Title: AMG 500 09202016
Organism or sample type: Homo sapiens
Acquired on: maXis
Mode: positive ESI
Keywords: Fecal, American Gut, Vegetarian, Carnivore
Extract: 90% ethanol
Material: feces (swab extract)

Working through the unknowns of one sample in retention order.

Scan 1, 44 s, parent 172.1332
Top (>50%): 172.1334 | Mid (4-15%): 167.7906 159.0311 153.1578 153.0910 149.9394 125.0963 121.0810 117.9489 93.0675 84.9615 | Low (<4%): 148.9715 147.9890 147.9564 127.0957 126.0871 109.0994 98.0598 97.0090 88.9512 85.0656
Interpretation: Likely formula C9H17NO2 ([M+H]+, ion C9H18NO2+).

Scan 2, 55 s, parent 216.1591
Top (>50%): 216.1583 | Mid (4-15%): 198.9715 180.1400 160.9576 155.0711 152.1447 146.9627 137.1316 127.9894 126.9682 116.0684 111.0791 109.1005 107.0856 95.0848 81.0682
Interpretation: Tentative composition C11H22NO3+. A better scan would help confirm this.

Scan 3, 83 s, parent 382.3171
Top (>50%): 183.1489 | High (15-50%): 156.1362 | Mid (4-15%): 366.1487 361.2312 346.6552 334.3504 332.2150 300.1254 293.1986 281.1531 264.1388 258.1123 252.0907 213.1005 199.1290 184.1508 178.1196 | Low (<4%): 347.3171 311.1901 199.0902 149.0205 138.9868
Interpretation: Tentative composition C20H40N5O2+. This ion alone may not settle the call.
Assigned peaks: 183.1489 = C10H19N2O+

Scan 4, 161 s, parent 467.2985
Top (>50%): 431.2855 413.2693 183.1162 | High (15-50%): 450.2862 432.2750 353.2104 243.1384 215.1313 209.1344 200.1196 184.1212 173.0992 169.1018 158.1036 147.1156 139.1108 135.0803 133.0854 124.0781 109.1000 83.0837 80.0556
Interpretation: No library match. Formula: undetermined. Low-mass fragments fit 169.1018 C13H13+.

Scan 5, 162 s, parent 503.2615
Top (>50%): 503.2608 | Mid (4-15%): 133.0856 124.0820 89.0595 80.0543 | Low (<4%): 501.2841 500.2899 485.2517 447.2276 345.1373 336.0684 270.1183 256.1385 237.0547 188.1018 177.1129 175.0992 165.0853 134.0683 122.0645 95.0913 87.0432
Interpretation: Tentative composition C26H40NaO8+. This ion alone may not settle the call.

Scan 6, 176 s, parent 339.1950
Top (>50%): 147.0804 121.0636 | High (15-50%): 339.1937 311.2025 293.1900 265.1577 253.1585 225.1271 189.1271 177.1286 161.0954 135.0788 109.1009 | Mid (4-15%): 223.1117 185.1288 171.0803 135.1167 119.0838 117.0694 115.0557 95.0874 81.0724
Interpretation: Composition C22H27O3+; not identified further.
Assigned peaks: 339.1937 = precursor; 311.2025 = C21H27O2+; 293.1900 = C21H25O+; 265.1577 = C19H21O+; 253.1585 = C18H21O+; 225.1271 = C16H17O+; 223.1117 = C16H15O+; 189.1271 = C13H17O+; 171.0803 = C12H11O+; 161.0954 = C11H13O+; 147.0804 = C10H11O+; 135.1167 = C10H15+; 117.0694 = C9H9+; 109.1009 = C8H13+

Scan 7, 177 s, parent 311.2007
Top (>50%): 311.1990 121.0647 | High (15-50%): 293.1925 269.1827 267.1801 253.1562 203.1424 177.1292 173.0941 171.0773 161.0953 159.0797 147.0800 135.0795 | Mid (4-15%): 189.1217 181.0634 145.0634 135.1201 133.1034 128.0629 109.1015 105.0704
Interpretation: Composition C21H27O2+; not identified further. May be an in-source fragment.

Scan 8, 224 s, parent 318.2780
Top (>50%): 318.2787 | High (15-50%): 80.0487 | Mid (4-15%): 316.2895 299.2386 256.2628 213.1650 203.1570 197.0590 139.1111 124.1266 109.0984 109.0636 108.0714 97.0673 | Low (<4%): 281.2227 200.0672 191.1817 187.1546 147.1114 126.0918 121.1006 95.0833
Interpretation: Tentative composition C21H36NO+.

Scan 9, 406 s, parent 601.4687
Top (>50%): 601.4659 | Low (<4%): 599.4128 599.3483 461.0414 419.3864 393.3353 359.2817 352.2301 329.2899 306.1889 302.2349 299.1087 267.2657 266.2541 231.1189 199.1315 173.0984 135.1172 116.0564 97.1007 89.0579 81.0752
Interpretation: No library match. Formula: undetermined. Low-mass fragments fit 135.1172 C10H15+, 97.1007 C7H13+.
